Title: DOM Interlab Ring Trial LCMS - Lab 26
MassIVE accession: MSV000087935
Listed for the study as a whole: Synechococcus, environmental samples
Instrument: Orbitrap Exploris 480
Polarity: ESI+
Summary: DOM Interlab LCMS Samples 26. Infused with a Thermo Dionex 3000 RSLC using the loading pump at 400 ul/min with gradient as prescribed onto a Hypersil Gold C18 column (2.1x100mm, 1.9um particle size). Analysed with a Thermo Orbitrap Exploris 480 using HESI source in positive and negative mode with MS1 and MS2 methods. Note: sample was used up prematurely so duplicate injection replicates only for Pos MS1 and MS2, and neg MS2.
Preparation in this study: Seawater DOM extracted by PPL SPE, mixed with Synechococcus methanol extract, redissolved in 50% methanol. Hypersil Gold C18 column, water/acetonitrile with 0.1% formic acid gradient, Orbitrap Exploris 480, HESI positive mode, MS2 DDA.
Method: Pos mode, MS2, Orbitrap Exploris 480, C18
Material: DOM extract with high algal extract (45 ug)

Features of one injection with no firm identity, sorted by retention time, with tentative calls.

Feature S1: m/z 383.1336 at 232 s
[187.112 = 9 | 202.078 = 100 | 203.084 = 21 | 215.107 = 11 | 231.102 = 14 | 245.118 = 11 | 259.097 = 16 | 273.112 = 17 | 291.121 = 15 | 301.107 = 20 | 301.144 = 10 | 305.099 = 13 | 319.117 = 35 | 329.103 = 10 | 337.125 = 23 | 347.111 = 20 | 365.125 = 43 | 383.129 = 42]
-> Main product ions: 319.117 C17H19O6+, 301.107 C17H17O5+, 273.112 C16H17O4+. C18H23O9+; most likely C18H22O9 as [M+H]+. No structure assigned. Confidence 0.79.

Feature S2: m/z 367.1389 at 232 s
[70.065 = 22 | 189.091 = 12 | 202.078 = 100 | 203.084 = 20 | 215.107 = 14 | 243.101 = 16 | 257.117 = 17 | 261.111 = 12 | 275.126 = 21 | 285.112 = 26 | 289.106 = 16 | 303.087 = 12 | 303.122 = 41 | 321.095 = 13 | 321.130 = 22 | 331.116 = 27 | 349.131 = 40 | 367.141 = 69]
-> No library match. No confident formula. Losses from the precursor: CH2O2 + H2O to 303.122. Fragments with one fitting formula: 70.065 C4H8N+. Possible markers: 70.065 (proline immonium).

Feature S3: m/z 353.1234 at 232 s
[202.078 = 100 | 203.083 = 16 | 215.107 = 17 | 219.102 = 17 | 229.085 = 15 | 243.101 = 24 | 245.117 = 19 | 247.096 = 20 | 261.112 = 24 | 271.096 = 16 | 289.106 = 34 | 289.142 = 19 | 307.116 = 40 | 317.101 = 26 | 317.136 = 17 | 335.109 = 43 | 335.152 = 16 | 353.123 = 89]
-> Fragments: 317.101 C17H17O6+, 289.106 C16H17O5+. C17H21O8+; most likely C17H20O8 as [M+H]+. No structure assigned. Confidence 0.83.

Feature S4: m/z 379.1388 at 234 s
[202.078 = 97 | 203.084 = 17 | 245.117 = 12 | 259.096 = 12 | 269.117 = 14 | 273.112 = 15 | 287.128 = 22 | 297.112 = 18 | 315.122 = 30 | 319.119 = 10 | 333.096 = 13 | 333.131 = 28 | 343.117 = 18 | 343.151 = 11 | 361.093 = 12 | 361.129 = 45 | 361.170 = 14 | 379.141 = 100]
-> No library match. No confident formula. Losses from the precursor: H2O to 361.129, 2 H2O to 343.117, C2H6O to 333.096, CH2O2 + H2O to 315.122.

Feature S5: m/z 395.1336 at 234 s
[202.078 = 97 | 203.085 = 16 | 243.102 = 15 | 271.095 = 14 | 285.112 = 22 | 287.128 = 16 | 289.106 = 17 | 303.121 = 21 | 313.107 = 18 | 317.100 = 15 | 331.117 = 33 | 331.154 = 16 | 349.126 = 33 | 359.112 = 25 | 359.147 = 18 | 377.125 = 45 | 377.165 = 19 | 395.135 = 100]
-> Peaks explained: 359.112 C19H19O7+, 331.117 C18H19O6+, 285.112 C17H17O4+. C19H23O9+; most likely C19H22O9 as [M+H]+. No structure assigned. Confidence 0.82.

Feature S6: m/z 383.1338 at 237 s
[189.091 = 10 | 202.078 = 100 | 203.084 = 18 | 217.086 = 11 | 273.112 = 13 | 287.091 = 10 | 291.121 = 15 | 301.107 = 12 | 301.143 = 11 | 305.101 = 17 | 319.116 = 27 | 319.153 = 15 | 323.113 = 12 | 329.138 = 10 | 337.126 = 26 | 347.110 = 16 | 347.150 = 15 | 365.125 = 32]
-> Fragments: 323.113 C16H19O7+, 305.101 C16H17O6+, 273.112 C16H17O4+. C18H23O9+; most likely C18H22O9 as [M+H]+. No structure assigned.

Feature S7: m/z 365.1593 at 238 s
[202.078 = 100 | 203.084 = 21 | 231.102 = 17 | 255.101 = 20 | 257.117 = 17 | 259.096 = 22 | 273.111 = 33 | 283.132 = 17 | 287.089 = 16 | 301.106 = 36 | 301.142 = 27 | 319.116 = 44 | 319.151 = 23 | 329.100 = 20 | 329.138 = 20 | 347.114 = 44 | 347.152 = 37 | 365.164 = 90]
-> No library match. No confident formula. Losses from the precursor: 2 H2O to 329.138, CH2O2 + H2O to 301.142.

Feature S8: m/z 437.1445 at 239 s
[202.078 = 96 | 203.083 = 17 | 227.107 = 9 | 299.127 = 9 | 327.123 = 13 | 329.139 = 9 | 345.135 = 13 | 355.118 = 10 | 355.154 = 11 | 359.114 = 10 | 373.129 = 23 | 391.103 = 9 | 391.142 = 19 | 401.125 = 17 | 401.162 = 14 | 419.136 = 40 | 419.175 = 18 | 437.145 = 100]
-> Fragments: 373.129 C20H21O7+, 355.118 C20H19O6+, 329.139 C19H21O5+, 327.123 C19H19O5+, 299.127 C18H19O4+, 227.107 C15H15O2+. Ion formula probably C21H25O10+.

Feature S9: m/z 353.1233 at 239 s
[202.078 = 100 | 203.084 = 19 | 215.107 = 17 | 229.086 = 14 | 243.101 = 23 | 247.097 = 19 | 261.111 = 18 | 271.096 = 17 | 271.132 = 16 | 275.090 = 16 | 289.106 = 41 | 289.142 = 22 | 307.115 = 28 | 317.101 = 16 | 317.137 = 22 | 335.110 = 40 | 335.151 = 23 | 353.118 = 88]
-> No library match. No confident formula. Losses from the precursor: CH2O2 + H2O to 289.106.

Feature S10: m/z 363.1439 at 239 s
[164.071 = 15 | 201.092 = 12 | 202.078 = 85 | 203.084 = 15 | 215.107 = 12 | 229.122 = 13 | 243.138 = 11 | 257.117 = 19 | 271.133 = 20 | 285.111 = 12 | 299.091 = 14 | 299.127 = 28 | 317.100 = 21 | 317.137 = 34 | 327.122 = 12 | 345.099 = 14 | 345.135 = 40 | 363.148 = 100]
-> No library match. No confident formula. Losses from the precursor: 2 H2O to 327.122, CH2O2 + H2O to 299.127, C6H10O5 to 201.092.

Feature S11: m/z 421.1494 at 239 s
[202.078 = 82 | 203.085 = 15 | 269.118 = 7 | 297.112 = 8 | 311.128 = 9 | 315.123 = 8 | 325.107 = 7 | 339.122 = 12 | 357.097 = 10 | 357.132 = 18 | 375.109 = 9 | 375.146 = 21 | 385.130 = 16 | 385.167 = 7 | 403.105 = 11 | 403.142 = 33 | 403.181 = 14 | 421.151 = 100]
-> Fragments: 357.097 C19H17O7+, 339.122 C20H19O5+, 311.128 C19H19O4+. C21H25O9+; most likely C21H24O9 as [M+H]+. No structure assigned. Confidence 0.82.

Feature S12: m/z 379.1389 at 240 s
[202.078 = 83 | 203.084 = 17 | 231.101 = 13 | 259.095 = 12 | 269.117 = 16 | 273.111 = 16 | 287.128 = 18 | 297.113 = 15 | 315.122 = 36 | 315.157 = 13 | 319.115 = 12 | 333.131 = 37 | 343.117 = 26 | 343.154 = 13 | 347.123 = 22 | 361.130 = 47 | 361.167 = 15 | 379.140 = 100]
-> Assigned ions: 343.117 C19H19O6+, 315.122 C18H19O5+, 287.128 C17H19O4+, 269.117 C17H17O3+. C19H23O8+; most likely C19H22O8 as [M+H]+. No structure assigned. Confidence 0.82.

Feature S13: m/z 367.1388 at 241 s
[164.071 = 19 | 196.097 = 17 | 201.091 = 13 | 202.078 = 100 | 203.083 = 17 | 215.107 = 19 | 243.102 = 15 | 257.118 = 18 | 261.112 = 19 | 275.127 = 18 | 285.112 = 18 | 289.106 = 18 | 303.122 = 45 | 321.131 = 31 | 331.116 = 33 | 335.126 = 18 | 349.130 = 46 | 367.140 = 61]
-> Assigned ions: 303.122 C17H19O5+, 289.106 C16H17O5+, 285.112 C17H17O4+, 261.112 C15H17O4+, 257.118 C16H17O3+, 215.107 C14H15O2+. C18H23O8+; most likely C18H22O8 as [M+H]+. No structure assigned. Confidence 0.85.

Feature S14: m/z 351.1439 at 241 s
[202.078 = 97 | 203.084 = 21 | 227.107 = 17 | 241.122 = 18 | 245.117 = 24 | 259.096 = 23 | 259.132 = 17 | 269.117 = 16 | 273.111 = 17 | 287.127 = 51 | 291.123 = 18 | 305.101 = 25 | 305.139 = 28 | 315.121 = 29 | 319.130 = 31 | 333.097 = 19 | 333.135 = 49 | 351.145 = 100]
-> Peaks explained: 305.139 C17H21O5+, 287.127 C17H19O4+, 245.117 C15H17O3+. C18H23O7+; most likely C18H22O7 as [M+H]+. No structure assigned. Confidence 0.83.

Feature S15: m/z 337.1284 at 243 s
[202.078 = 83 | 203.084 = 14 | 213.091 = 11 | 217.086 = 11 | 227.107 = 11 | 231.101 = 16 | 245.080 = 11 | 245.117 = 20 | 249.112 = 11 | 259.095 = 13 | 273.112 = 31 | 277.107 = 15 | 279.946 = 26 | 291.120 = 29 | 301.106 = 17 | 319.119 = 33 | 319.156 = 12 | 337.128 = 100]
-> Peaks explained: 273.112 C16H17O4+, 245.117 C15H17O3+. C17H21O7+; most likely C17H20O7 as [M+H]+. No structure assigned. Confidence 0.80.

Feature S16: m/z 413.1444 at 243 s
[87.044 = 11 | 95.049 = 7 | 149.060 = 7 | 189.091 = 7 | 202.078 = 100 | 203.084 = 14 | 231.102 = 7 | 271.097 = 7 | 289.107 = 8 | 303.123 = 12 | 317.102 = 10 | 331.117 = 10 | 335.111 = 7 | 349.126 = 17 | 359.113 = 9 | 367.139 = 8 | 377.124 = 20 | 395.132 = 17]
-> Peaks explained: 377.124 C19H21O8+, 331.117 C18H19O6+, 303.123 C17H19O5+, 87.044 C4H7O2+. C19H25O10+; most likely C19H24O10 as [M+H]+. No structure assigned. Confidence 0.73.

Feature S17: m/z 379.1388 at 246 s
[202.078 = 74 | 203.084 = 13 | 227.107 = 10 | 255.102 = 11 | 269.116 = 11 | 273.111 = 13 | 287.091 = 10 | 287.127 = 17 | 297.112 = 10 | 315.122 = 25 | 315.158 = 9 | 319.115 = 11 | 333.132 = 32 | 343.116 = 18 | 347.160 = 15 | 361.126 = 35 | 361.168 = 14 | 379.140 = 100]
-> Assigned ions: 315.122 C18H19O5+, 297.112 C18H17O4+, 287.127 C17H19O4+, 269.116 C17H17O3+, 255.102 C16H15O3+, 227.107 C15H15O2+. C19H23O8+; most likely C19H22O8 as [M+H]+. No structure assigned. Confidence 0.81.

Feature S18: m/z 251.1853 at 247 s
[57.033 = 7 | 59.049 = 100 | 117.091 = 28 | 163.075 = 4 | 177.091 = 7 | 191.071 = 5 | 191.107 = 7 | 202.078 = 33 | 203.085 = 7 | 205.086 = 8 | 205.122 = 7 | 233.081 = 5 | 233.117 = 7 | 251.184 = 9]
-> Peaks explained: 117.091 C6H13O2+, 59.049 C3H7O+, 57.033 C3H5O+. [M+H]+ of C12H26O5; best candidate, uncertain: Tetrapropylene glycol, CC(O)COC(C)COC(C)COC(C)CO. Confidence 0.69.
Structure candidates for C12H26O5 [M+H]+, most likely first: Tetrapropylene glycol, CC(O)COC(C)COC(C)COC(C)CO: 69%; CC(O)COC(C)COCC(C)OCC(C)O: 4%; not listed: 27%

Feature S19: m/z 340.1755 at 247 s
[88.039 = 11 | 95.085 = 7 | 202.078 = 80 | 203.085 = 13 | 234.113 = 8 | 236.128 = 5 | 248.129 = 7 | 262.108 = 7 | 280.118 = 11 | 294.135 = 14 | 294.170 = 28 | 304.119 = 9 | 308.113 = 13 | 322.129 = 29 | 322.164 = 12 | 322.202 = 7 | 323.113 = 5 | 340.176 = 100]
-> The ion is C17H26NO6+. A better scan would help confirm this.

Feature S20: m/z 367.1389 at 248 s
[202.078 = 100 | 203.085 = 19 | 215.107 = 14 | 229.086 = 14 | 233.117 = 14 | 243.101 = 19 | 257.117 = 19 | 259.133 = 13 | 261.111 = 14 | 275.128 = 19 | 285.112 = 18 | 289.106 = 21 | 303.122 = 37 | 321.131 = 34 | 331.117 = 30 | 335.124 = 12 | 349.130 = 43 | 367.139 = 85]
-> C18H23O8+; most likely C18H22O8 as [M+H]+. No structure assigned. Confidence 0.86.

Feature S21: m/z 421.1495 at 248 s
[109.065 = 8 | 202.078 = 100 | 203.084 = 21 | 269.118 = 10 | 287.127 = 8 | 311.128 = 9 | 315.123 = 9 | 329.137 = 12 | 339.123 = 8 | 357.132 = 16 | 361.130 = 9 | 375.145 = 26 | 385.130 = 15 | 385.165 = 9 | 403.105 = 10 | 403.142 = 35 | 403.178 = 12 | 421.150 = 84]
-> Main product ions: 357.132 C20H21O6+, 315.123 C18H19O5+, 311.128 C19H19O4+, 269.118 C17H17O3+. C21H25O9+; most likely C21H24O9 as [M+H]+. No structure assigned.

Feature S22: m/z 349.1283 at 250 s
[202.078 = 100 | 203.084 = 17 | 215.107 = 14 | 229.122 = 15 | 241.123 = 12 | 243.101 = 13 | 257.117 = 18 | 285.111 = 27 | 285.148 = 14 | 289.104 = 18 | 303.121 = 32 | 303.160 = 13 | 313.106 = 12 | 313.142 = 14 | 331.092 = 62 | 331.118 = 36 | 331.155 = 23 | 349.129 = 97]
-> Fragments: 331.118 C18H19O6+, 285.111 C17H17O4+, 257.117 C16H17O3+. C18H21O7+; most likely C18H20O7 as [M+H]+. No structure assigned. Confidence 0.80.

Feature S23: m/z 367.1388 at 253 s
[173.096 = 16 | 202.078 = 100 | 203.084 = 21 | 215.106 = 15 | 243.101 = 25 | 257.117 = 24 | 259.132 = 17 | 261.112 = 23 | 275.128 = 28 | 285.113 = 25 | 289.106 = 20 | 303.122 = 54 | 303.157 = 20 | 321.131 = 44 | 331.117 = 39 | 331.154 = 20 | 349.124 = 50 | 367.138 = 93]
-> Main product ions: 331.117 C18H19O6+, 303.122 C17H19O5+, 275.128 C16H19O4+. C18H23O8+; most likely C18H22O8 as [M+H]+. No structure assigned. Confidence 0.87.

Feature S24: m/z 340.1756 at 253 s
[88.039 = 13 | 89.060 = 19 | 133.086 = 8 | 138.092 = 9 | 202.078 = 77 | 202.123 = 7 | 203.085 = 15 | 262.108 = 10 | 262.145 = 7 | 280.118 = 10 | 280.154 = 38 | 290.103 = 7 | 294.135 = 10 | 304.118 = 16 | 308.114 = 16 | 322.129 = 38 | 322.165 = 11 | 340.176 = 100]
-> The ion is C17H26NO6+. A better scan would help confirm this.

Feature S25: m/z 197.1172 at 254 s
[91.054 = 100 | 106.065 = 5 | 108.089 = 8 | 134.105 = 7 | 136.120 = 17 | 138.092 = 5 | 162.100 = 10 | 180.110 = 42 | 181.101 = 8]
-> Likely Loliolide, CC1(C)CC(O)CC2(C)OC(=O)C=C12 (C11H16O3, [M+H]+). Class: Benzofurans. A better scan would help confirm this. Confidence 0.79.
Structure candidates for C11H16O3 [M+H]+, most likely first: Loliolide, CC1(C)CC(O)CC2(C)OC(=O)C=C12: 79%; not listed: 21%
